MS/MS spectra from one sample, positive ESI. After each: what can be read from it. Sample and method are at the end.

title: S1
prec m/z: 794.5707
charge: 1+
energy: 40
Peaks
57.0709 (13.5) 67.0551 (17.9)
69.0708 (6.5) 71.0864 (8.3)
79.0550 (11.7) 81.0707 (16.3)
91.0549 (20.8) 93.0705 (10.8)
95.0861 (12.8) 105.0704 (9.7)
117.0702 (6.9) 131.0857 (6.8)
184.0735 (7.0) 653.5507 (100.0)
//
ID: Ion formula C45H81NO8P+; adduct and structure open. Class: Glycerophospholipids. tR 9.1 min.
Peaks:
- 57.0709: C4H9+
- 67.0551: C5H7+
- 69.0708: C5H9+
- 71.0864: C5H11+
- 79.0550: C6H7+
- 81.0707: C6H9+
- 91.0549: C7H7+
- 93.0705: C7H9+
- 95.0861: C7H11+
- 105.0704: C8H9+
- 117.0702: C9H9+
- 131.0857: C10H11+
- 184.0735: C5H15NO4P+

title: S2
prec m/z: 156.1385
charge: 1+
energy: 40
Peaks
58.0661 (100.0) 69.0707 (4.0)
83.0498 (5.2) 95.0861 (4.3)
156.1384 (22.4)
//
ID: Likely Triacetonamine, CC1(C)CC(=O)CC(C)(C)N1 (C9H17NO, [M+H]+). Class: Piperidines. tR 9.2 min.
Structure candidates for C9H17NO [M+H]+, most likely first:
- 85% Triacetonamine, CC1(C)CC(=O)CC(C)(C)N1
- 15% none of these
Peaks:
- 58.0661: C3H8N+
- 69.0707: C5H9+
- 83.0498: C5H7O+
- 95.0861: C7H11+
- 156.1384: C9H18NO+ precursor

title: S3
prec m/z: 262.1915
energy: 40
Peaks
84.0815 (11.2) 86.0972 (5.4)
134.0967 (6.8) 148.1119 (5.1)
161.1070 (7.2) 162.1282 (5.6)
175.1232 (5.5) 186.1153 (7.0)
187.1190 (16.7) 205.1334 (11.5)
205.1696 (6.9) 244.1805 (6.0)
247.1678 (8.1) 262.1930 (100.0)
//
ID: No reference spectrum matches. No confident formula. Low-mass fragments fit 162.1282 C11H16N+, 86.0972 C5H12N+, 84.0815 C5H10N+. Commonly read as 86.0972 (leucine or isoleucine immonium), 84.0815 (lysine or pipecolate immonium), though other structures fit. tR 9.6 min.

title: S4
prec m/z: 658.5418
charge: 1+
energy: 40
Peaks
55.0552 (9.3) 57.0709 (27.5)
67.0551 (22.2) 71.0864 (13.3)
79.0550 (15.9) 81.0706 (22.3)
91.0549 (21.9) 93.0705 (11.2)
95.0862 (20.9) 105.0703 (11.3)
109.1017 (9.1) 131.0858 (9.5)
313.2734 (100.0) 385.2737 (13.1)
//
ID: Ion formula C41H72NO5+; adduct and structure open. Class: Glycerolipids. tR 9.6 min.
Peaks:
- 55.0552: C4H7+
- 57.0709: C4H9+
- 67.0551: C5H7+
- 71.0864: C5H11+
- 79.0550: C6H7+
- 81.0706: C6H9+
- 91.0549: C7H7+
- 93.0705: C7H9+
- 95.0862: C7H11+
- 105.0703: C8H9+
- 109.1017: C8H13+
- 131.0858: C10H11+

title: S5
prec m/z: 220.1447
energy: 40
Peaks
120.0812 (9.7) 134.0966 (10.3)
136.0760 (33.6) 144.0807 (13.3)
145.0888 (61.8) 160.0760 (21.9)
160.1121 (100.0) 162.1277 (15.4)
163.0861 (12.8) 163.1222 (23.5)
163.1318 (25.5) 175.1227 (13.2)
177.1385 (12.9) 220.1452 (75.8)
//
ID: Best ion formula, uncertain: C12H18N3O+. The spectrum may be mixed. tR 9.7 min.
Peaks:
- 136.0760: C8H10NO+
- 144.0807: C10H10N+
- 145.0888: C10H11N+•
- 160.0760: C10H10NO+
- 160.1121: C11H14N+
- 162.1277: C11H16N+
- 220.1452: C12H18N3O+ precursor

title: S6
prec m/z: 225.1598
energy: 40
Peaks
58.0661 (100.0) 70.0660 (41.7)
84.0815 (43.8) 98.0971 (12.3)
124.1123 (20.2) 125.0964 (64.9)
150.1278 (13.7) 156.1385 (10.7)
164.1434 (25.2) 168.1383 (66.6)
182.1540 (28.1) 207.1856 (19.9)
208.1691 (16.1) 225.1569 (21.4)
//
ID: Best ion formula, uncertain: C12H21N2O2+. Another ion of the same compound would help confirm this. The spectrum may be mixed. tR 9.7 min.
Peaks:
- 58.0661: C3H8N+
- 70.0660: C4H8N+
- 84.0815: C5H10N+
- 98.0971: C6H12N+
- 124.1123: C8H14N+
- 125.0964: C8H13O+
- 150.1278: C10H16N+
- 156.1385: C9H18NO+
- 164.1434: C11H18N+
- 168.1383: C10H18NO+
- 182.1540: C11H20NO+

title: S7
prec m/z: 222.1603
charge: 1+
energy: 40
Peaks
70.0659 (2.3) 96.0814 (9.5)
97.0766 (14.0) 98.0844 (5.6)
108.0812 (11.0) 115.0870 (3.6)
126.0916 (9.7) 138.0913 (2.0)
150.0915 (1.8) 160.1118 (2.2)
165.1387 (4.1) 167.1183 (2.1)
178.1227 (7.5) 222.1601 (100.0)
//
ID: Best ion formula, uncertain: C12H20N3O+. tR 10.0 min.
Peaks:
- 70.0659: C4H8N+
- 96.0814: C6H10N+
- 97.0766: C5H9N2+
- 108.0812: C7H10N+
- 115.0870: C5H11N2O+
- 126.0916: C7H12NO+
- 138.0913: C8H12NO+
- 150.0915: C9H12NO+
- 165.1387: C10H17N2+
- 167.1183: C9H15N2O+
- 178.1227: C11H16NO+
- 222.1601: C12H20N3O+ precursor

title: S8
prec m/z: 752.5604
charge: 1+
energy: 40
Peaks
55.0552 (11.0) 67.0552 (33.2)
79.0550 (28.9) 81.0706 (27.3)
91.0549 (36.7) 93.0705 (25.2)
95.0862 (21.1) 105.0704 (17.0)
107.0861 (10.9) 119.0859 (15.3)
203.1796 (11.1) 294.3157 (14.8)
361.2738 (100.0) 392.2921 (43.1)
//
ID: Ion formula C43H79NO7P+; adduct and structure open. tR 10.0 min.
Peaks:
- 55.0552: C4H7+
- 67.0552: C5H7+
- 79.0550: C6H7+
- 81.0706: C6H9+
- 91.0549: C7H7+
- 93.0705: C7H9+
- 95.0862: C7H11+
- 105.0704: C8H9+
- 107.0861: C8H11+
- 119.0859: C9H11+
- 203.1796: C15H23+

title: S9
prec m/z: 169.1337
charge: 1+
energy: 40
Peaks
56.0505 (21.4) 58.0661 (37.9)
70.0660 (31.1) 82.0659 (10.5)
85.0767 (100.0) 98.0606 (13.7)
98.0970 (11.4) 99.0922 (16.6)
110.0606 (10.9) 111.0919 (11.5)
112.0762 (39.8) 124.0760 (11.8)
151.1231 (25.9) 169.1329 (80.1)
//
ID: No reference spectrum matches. No confident formula. Losses from the precursor: H2O to 151.1231, C2H7N to 124.0760, C3H9N to 110.0606. Low-mass fragments fit 124.0760 C7H10NO+, 112.0762 C6H10NO+, 111.0919 C6H11N2+, 110.0606 C6H8NO+, 99.0922 C5H11N2+, 98.0970 C6H12N+, 98.0606 C5H8NO+, 85.0767 C4H9N2+, 82.0659 C5H8N+, 70.0660 C4H8N+. Commonly read as 70.0660 (proline immonium), though other structures fit. tR 10.3 min.

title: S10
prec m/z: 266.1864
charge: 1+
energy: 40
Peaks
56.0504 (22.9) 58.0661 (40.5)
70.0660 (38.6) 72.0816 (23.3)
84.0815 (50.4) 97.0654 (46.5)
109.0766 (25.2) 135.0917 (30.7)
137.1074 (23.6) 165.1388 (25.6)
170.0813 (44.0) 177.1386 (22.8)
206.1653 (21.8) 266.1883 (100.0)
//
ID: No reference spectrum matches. No confident formula. Losses from the precursor: C2H4O2 to 206.1653. Low-mass fragments fit 137.1074 C8H13N2+, 109.0766 C6H9N2+, 97.0654 C6H9O+, 84.0815 C5H10N+, 72.0816 C4H10N+, 70.0660 C4H8N+, 56.0504 C3H6N+. Commonly read as 84.0815 (lysine or pipecolate immonium), 70.0660 (proline immonium), though other structures fit. The spectrum may be mixed. tR 10.4 min.

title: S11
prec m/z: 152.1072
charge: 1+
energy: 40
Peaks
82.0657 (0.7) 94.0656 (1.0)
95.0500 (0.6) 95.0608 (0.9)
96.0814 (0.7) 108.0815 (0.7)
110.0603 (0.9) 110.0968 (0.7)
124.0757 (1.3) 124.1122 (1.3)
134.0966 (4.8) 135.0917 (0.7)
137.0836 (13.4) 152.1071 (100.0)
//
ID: C9H14NO+; most likely C9H13NO as [M+H]+. No structure assigned. tR 10.5 min.
Peaks:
- 82.0657: C5H8N+
- 94.0656: C6H8N+
- 95.0500: C6H7O+
- 96.0814: C6H10N+
- 108.0815: C7H10N+
- 110.0603: C6H8NO+
- 110.0968: C7H12N+
- 124.0757: C7H10NO+
- 124.1122: C8H14N+
- 137.0836: C8H11NO+•
- 152.1071: C9H14NO+ precursor

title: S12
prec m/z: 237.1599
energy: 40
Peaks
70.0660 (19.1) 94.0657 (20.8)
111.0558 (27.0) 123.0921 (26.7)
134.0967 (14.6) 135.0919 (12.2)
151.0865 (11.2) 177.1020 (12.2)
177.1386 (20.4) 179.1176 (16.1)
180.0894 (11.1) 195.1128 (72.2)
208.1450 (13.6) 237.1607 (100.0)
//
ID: Ion formula C13H21N2O2+; adduct and structure open. Another ion of the same compound would help confirm this. The spectrum may be mixed. tR 10.8 min.
Peaks:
- 70.0660: C4H8N+
- 94.0657: C6H8N+
- 111.0558: C5H7N2O+
- 123.0921: C7H11N2+
- 151.0865: C8H11N2O+
- 177.1386: C11H17N2+
- 180.0894: C9H12N2O2+•
- 237.1607: C13H21N2O2+ precursor

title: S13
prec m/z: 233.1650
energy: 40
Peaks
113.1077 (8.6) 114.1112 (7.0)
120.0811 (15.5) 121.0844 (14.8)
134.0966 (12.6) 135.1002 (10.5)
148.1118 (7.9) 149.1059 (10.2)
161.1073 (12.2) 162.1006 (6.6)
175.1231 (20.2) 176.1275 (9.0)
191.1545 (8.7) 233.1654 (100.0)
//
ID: Best ion formula, uncertain: C14H21N2O+. The call may need more than this one scan. The spectrum may be mixed. tR 10.9 min.
Peaks:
- 113.1077: C6H13N2+
- 161.1073: C10H13N2+
- 175.1231: C11H15N2+
- 191.1545: C12H19N2+
- 233.1654: C14H21N2O+ precursor

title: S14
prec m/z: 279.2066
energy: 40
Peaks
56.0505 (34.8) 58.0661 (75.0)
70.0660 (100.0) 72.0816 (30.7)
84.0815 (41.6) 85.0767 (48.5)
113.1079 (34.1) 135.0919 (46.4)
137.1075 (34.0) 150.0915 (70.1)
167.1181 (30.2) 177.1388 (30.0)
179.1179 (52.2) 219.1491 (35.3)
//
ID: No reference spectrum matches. No confident formula. Low-mass fragments fit 137.1075 C8H13N2+, 113.1079 C6H13N2+, 85.0767 C4H9N2+, 84.0815 C5H10N+, 72.0816 C4H10N+, 70.0660 C4H8N+. Commonly read as 84.0815 (lysine or pipecolate immonium), 70.0660 (proline immonium), though other structures fit. The spectrum may be mixed. tR 10.9 min.

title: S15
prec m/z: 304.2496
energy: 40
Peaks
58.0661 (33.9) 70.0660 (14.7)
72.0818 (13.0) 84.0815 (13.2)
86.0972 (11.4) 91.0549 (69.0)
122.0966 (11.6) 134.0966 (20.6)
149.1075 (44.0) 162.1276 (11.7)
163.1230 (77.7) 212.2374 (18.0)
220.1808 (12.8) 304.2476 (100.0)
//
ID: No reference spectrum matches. No confident formula. Low-mass fragments fit 91.0549 C7H7+, 86.0972 C5H12N+, 84.0815 C5H10N+, 72.0818 C4H10N+, 70.0660 C4H8N+. Commonly read as 91.0549 (benzyl or tropylium), 84.0815 (lysine or pipecolate immonium), 70.0660 (proline immonium), though other structures fit. The spectrum may be mixed. tR 11.0 min.

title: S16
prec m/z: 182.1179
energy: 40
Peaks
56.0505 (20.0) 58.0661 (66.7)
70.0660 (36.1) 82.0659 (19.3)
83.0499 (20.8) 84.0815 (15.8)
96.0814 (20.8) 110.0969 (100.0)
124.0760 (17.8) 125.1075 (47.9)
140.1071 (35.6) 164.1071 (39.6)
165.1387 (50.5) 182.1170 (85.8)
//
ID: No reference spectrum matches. No confident formula. Losses from the precursor: H2O to 164.1071, C2H2O to 140.1071. Low-mass fragments fit 125.1075 C7H13N2+, 124.0760 C7H10NO+, 110.0969 C7H12N+, 96.0814 C6H10N+, 84.0815 C5H10N+, 83.0499 C5H7O+, 82.0659 C5H8N+, 70.0660 C4H8N+. Commonly read as 84.0815 (lysine or pipecolate immonium), 70.0660 (proline immonium), though other structures fit. The spectrum may be mixed. tR 11.2 min.

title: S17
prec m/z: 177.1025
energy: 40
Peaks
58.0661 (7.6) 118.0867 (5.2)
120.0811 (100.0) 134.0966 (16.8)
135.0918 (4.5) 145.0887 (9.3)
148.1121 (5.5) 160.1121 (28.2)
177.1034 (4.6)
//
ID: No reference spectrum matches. No confident formula. The spectrum may be mixed. tR 11.5 min.

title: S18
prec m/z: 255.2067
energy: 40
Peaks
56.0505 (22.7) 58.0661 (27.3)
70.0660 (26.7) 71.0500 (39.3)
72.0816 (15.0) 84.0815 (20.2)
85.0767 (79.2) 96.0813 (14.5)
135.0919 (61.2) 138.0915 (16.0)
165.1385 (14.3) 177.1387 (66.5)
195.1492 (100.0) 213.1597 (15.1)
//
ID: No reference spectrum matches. No confident formula. Low-mass fragments fit 96.0813 C6H10N+, 85.0767 C4H9N2+, 84.0815 C5H10N+, 72.0816 C4H10N+, 71.0500 C4H7O+, 70.0660 C4H8N+. Commonly read as 84.0815 (lysine or pipecolate immonium), 70.0660 (proline immonium), though other structures fit. The spectrum may be mixed. tR 11.7 min.

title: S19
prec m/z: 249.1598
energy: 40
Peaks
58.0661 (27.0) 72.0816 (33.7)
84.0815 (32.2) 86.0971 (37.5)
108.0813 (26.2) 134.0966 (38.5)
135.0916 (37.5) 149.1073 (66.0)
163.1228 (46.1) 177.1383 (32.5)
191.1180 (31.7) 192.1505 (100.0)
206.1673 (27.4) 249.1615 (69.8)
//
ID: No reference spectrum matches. No confident formula. Low-mass fragments fit 108.0813 C7H10N+, 86.0971 C5H12N+, 84.0815 C5H10N+, 72.0816 C4H10N+. Commonly read as 86.0971 (leucine or isoleucine immonium), 84.0815 (lysine or pipecolate immonium), though other structures fit. The spectrum may be mixed. tR 11.8 min.

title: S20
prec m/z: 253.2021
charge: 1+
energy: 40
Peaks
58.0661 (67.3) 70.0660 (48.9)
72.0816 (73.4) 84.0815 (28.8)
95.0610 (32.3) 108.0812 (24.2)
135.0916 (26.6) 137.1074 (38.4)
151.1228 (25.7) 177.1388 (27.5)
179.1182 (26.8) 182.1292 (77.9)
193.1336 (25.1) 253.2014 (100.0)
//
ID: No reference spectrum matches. No confident formula. Low-mass fragments fit 108.0812 C7H10N+, 95.0610 C5H7N2+, 84.0815 C5H10N+, 72.0816 C4H10N+, 70.0660 C4H8N+. Commonly read as 84.0815 (lysine or pipecolate immonium), 70.0660 (proline immonium), though other structures fit. The spectrum may be mixed. tR 12.8 min.

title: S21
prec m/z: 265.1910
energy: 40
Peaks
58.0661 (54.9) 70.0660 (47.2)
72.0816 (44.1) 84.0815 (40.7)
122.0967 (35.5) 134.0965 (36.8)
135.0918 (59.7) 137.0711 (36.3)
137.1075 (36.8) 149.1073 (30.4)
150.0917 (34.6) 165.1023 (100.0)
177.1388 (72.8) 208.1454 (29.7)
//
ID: Best ion formula, uncertain: C15H25N2O2+. The spectrum may be mixed. tR 12.9 min.
Structure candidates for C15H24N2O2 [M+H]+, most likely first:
- 10% Oxymatrine, O=C1CCCC2C3CCC[N+]4([O-])CCCC(CN12)C34
- 90% none of these
Peaks:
- 58.0661: C3H8N+
- 70.0660: C4H8N+
- 72.0816: C4H10N+
- 84.0815: C5H10N+
- 137.0711: C7H9N2O+
- 137.1075: C8H13N2+
- 149.1073: C9H13N2+
- 150.0917: C9H12NO+
- 165.1023: C9H13N2O+
- 177.1388: C11H17N2+

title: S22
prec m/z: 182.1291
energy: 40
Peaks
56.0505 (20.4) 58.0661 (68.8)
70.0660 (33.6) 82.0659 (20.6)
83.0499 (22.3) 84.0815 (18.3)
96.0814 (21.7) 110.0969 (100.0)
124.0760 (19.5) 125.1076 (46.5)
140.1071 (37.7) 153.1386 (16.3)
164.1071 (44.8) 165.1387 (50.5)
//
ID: Tentatively Azepexole, CCN1CCc2nc(N)oc2CC1 or a related isomer (C9H15N3O, [M+H]+). The spectrum may be mixed. tR 12.9 min.
Structure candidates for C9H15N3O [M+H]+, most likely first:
- 34% Azepexole, CCN1CCc2nc(N)oc2CC1
- 66% none of these
Peaks:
- 56.0505: C3H6N+
- 58.0661: C3H8N+
- 70.0660: C4H8N+
- 82.0659: C5H8N+
- 83.0499: C5H7O+
- 84.0815: C5H10N+
- 96.0814: C6H10N+
- 110.0969: C7H12N+
- 124.0760: C7H10NO+
- 125.1076: C7H13N2+
- 140.1071: C8H14NO+

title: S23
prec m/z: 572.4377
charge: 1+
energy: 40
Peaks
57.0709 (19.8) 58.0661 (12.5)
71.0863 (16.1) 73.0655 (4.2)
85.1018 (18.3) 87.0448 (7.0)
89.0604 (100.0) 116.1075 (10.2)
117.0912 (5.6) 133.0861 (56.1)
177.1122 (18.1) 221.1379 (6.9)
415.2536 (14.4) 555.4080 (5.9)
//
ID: Tentatively CCCCCCCCCCOCCOCCOCCOCCOCCOCCOCCOCCOCCO or a related isomer (C28H58O10, [M+NH4]+). Class: Organooxygen compounds. tR 13.0 min.
Structure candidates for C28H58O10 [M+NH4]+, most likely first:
- 52% CCCCCCCCCCOCCOCCOCCOCCOCCOCCOCCOCCOCCO
- 4% CC(C)CCCCCCCOCCOCCOCCOCCOCCOCCOCCOCCOCCO
- 44% none of these
Peaks:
- 57.0709: C4H9+
- 71.0863: C5H11+
- 73.0655: C4H9O+
- 85.1018: C6H13+
- 87.0448: C4H7O2+
- 89.0604: C4H9O2+
- 117.0912: C6H13O2+
- 133.0861: C6H13O3+
- 177.1122: C8H17O4+

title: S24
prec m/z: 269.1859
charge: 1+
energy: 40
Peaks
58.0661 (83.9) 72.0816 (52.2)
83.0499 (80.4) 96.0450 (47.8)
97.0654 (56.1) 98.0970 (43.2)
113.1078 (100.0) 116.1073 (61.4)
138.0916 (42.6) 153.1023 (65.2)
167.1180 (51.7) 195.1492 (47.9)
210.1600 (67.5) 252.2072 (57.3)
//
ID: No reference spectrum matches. No confident formula. Low-mass fragments fit 116.1073 C6H14NO+, 113.1078 C6H13N2+, 98.0970 C6H12N+, 97.0654 C6H9O+, 96.0450 C5H6NO+, 83.0499 C5H7O+, 72.0816 C4H10N+. The spectrum may be mixed. tR 13.2 min.

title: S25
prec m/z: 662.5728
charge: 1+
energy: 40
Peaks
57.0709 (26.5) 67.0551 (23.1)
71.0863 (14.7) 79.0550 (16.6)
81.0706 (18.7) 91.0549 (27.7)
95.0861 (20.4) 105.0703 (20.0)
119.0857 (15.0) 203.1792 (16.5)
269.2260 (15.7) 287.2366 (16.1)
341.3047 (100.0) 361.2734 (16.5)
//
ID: Best ion formula, uncertain: C41H76NO5+. tR 13.2 min.
Peaks:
- 57.0709: C4H9+
- 67.0551: C5H7+
- 71.0863: C5H11+
- 79.0550: C6H7+
- 81.0706: C6H9+
- 91.0549: C7H7+
- 95.0861: C7H11+
- 105.0703: C8H9+
- 119.0857: C9H11+

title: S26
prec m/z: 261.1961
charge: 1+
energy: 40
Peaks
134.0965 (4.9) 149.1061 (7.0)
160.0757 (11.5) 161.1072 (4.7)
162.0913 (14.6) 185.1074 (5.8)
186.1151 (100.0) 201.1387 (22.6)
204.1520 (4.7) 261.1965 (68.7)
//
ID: Best ion formula, uncertain: C16H25N2O+. Another ion of the same compound would help confirm this. tR 13.2 min.

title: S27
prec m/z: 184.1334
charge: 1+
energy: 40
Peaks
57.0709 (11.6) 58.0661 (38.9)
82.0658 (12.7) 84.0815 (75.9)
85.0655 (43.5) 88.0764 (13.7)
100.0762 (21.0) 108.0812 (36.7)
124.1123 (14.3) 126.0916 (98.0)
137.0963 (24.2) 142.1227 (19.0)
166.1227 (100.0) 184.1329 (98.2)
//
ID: C10H18NO2+; most likely C10H17NO2 as [M+H]+. No structure assigned. tR 13.3 min.
Peaks:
- 57.0709: C4H9+
- 58.0661: C3H8N+
- 82.0658: C5H8N+
- 84.0815: C5H10N+
- 85.0655: C5H9O+
- 88.0764: C4H10NO+
- 100.0762: C5H10NO+
- 108.0812: C7H10N+
- 124.1123: C8H14N+
- 126.0916: C7H12NO+
- 137.0963: C9H13O+
- 142.1227: C8H16NO+
- 166.1227: C10H16NO+
- 184.1329: C10H18NO2+ precursor

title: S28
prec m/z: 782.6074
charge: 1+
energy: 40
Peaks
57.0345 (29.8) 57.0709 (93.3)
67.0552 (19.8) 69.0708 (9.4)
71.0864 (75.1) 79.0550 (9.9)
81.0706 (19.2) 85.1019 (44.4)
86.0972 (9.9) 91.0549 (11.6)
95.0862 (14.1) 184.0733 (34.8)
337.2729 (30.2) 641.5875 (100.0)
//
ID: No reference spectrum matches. No confident formula. Low-mass fragments fit 95.0862 C7H11+, 91.0549 C7H7+, 86.0972 C5H12N+, 85.1019 C6H13+, 81.0706 C6H9+, 79.0550 C6H7+, 71.0864 C5H11+, 69.0708 C5H9+, 67.0552 C5H7+. tR 13.3 min.

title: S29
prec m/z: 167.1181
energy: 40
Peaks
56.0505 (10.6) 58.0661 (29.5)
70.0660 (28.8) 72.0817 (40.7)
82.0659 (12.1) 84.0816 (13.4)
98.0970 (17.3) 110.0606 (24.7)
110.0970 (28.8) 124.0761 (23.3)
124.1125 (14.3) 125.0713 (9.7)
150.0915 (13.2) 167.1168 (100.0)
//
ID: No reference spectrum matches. No confident formula. Losses from the precursor: NH3 to 150.0915, C3H6 to 125.0713, HNCO to 124.1125. Low-mass fragments fit 125.0713 C6H9N2O+, 124.1125 C8H14N+, 124.0761 C7H10NO+, 110.0970 C7H12N+, 110.0606 C6H8NO+, 98.0970 C6H12N+, 84.0816 C5H10N+, 82.0659 C5H8N+, 72.0817 C4H10N+, 70.0660 C4H8N+. Commonly read as 84.0816 (lysine or pipecolate immonium), 70.0660 (proline immonium), though other structures fit. tR 13.4 min.

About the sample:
Sample origin: Mus musculus
Mass spectrometer: Thermo Q Exactive Plus Orbitrap
Time: 8 weeks post-surgery
Genotype: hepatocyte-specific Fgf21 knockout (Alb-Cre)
Treatment: transverse aortic constriction
Method: positive ion mode, reversed phase C18
Material: heart
Sample metadata: surgery: TAC
Study: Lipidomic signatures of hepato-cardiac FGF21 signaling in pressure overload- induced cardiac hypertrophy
